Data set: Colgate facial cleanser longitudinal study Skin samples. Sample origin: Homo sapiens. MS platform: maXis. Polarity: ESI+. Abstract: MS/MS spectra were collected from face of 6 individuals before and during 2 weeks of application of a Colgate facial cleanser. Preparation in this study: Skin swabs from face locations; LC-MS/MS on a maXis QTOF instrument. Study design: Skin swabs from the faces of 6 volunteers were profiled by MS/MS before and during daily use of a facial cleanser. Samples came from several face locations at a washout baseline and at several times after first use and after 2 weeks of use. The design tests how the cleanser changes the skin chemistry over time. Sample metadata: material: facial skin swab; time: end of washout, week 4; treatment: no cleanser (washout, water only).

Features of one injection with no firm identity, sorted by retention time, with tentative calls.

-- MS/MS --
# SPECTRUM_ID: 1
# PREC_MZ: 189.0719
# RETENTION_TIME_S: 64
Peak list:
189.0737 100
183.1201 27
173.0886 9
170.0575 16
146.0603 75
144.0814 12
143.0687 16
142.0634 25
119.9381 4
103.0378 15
No formula scored well. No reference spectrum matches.

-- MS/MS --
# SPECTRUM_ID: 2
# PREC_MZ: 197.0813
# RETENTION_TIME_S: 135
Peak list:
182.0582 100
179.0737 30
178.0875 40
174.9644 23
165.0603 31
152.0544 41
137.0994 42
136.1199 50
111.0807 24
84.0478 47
Losses from the precursor: C3H2O3 to 111.0807. Low-mass fragments fit 111.0807 C7H11O+. No formula scored well. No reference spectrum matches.

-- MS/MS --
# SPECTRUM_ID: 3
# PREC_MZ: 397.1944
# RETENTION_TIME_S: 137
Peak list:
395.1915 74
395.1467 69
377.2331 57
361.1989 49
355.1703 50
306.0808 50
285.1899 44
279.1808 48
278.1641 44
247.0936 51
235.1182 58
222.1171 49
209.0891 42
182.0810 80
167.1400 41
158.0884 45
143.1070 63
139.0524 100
Low-mass fragments fit 143.1070 C8H15O2+. No formula scored well. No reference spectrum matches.

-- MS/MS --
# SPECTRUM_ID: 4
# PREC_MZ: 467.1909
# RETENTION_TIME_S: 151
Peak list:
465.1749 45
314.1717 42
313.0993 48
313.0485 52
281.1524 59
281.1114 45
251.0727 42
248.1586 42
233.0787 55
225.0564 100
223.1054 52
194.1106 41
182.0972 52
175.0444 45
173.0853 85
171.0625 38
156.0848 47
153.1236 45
Best ion formula, uncertain: C21H32NaO10+. This ion alone may not settle the call.

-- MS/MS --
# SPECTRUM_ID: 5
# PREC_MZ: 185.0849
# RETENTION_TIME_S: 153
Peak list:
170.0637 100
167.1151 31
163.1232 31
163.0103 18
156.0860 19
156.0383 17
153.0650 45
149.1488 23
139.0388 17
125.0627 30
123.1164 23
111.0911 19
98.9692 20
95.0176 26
Losses from the precursor: C2H4O2 to 125.0627. Low-mass fragments fit 123.1164 C9H15+, 111.0911 C6H11N2+. No formula scored well. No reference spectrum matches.

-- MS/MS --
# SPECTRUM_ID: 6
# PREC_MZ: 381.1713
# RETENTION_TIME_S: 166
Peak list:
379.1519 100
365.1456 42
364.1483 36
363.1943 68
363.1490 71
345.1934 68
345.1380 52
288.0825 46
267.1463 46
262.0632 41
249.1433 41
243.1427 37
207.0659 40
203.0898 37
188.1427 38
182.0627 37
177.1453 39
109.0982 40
Losses from the precursor: HCl to 345.1934. No formula scored well. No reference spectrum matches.

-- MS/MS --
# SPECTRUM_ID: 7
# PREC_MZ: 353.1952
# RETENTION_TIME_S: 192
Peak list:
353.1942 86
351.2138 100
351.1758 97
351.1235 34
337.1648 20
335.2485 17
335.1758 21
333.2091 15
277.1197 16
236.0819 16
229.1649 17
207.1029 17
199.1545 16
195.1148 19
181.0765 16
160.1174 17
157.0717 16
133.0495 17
Best ion formula, uncertain: C19H29O6+. This ion alone may not settle the call. Much of the strong signal is not assigned to this ion.

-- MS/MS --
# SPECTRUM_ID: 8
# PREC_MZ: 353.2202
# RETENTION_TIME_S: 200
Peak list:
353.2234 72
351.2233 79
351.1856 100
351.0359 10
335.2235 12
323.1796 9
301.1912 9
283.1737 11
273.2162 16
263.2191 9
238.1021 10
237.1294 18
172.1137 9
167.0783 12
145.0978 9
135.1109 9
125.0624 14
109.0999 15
Low-mass fragments fit 135.1109 C5H15N2O2+. No formula scored well. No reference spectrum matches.

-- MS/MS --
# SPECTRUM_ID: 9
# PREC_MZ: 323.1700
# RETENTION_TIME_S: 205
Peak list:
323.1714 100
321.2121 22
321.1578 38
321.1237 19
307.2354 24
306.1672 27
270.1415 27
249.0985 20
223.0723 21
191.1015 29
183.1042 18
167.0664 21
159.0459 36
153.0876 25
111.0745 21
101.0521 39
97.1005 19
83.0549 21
Low-mass fragments fit 97.1005 C7H13+. No formula scored well. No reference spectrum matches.

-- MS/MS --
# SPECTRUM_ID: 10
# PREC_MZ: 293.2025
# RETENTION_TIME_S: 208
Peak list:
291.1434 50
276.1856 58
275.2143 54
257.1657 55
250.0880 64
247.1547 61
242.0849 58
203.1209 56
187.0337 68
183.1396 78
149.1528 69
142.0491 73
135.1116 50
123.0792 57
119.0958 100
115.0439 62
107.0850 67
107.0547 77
Low-mass fragments fit 107.0850 C8H11+. No formula scored well. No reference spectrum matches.

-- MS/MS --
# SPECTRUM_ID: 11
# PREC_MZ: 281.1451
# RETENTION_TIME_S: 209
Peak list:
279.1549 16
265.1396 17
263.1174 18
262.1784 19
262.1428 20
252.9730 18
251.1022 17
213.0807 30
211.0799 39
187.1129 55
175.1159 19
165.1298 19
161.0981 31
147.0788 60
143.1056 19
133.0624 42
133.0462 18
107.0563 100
Losses from the precursor: C5H8 to 213.0807. No formula scored well. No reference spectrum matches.

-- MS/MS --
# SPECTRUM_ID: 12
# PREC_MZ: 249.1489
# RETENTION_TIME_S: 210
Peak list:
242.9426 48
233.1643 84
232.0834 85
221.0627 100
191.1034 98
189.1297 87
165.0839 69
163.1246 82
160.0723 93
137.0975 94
Best ion formula, uncertain: C15H21O3+. This scan alone may not settle the call.

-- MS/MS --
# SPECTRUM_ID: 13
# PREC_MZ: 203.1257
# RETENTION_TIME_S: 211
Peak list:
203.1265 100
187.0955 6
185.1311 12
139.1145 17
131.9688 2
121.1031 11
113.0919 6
Composition C10H19O4+; not identified further. This scan alone may not settle the call.

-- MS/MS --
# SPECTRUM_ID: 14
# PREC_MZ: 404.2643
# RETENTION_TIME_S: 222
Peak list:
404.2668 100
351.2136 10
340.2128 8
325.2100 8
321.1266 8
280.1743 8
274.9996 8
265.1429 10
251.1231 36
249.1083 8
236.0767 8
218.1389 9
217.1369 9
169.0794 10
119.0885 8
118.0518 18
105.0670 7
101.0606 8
Low-mass fragments fit 101.0606 C5H9O2+. No formula scored well. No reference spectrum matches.

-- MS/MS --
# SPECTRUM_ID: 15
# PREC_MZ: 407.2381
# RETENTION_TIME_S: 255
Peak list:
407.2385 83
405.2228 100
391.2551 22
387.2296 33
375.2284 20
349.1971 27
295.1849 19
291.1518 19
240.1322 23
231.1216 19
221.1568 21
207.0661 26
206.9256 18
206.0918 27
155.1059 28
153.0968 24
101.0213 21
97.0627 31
Losses from the precursor: HF to 387.2296. No formula scored well. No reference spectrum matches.

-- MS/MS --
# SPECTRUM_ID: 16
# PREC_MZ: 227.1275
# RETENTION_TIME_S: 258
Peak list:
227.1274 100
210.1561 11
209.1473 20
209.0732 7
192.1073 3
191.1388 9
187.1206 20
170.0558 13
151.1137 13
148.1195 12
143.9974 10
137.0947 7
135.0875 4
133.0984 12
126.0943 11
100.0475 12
Best ion formula, uncertain: C12H19O4+. This spectrum alone may not be enough to confirm it.

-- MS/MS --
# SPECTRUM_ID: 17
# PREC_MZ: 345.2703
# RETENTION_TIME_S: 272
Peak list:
345.2732 73 [C18H37N2O4+ precursor]
227.2205 12
226.2161 100 [C14H28NO+]
Likely formula C18H36N2O4 ([M+H]+, ion C18H37N2O4+). (p = 0.84).
Possible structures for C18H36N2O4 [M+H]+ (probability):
  0.49 CCCCCCCCCCCC(=O)NCCN(CCO)CC(=O)O
  0.04 CCCCCCCCCCCC(=O)N(CCO)CCNCC(=O)O
  0.47 something else

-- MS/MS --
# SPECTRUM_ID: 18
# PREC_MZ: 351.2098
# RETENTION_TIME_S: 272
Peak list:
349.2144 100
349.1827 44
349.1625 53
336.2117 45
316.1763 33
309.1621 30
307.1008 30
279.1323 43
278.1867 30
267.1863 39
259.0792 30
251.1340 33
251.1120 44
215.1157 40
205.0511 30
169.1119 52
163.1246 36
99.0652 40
Losses from the precursor: C3H6 to 309.1621. Low-mass fragments fit 99.0652 C3H7N4+. No formula scored well. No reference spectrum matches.

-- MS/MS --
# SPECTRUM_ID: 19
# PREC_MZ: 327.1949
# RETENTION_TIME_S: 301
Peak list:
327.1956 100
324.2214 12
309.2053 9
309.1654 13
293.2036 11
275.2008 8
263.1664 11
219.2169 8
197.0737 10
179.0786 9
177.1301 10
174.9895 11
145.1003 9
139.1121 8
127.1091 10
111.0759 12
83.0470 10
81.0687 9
Low-mass fragments fit 145.1003 C11H13+, 139.1121 C9H15O+. No formula scored well. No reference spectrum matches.

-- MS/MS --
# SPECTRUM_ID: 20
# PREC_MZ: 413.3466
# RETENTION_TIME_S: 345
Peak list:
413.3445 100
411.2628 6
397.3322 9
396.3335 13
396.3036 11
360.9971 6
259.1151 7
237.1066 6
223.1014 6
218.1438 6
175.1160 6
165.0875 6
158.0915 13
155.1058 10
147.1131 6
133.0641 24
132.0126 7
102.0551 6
Low-mass fragments fit 102.0551 C4H8NO2+. No formula scored well. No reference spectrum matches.

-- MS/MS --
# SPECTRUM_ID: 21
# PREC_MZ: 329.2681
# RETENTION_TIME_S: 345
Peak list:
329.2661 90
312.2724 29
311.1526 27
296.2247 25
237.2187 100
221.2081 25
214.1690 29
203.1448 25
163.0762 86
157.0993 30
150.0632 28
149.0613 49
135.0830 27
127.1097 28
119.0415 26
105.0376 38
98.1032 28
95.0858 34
Best ion formula, uncertain: C19H37O4+. Much of the strong signal is not assigned to this ion.

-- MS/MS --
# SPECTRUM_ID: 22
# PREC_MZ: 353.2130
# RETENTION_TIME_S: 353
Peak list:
353.2116 27 [C18H34NaO3S+ precursor]
351.3206 4
351.2592 6
351.2087 5
335.2365 4
334.2348 5
291.2108 4 [C17H32NaS+]
275.2590 15
264.2418 5
263.2391 6
260.1719 4
245.2241 8
205.0353 4
187.0251 21
155.1401 4
117.0548 4 [C5H9O3+]
107.0694 100 [C4H11O3+]
98.0671 5
Likely formula C18H34O3S ([M+Na]+, ion C18H34NaO3S+). This ion alone may not settle the call. (p = 0.71)

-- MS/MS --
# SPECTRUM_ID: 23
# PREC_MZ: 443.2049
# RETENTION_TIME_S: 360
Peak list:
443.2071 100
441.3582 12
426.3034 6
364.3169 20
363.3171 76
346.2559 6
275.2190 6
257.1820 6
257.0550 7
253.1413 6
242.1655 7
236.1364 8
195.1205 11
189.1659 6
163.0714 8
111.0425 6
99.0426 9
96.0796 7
No formula scored well. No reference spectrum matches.

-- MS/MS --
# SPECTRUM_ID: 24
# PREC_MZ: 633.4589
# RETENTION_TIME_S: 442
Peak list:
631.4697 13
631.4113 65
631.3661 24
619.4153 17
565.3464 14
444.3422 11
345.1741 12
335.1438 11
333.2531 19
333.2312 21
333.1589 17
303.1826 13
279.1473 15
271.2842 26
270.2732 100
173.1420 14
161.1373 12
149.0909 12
Best ion formula, uncertain: C32H66NaO10+. This ion alone may not settle the call. Much of the strong signal is not assigned to this ion.

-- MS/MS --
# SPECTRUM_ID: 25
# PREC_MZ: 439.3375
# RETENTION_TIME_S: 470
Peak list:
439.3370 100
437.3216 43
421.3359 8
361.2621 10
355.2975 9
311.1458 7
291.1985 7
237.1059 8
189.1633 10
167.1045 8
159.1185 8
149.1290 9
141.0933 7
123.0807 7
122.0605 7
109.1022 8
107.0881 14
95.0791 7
Best ion formula, uncertain: C24H48NaO5+. This ion alone may not settle the call.
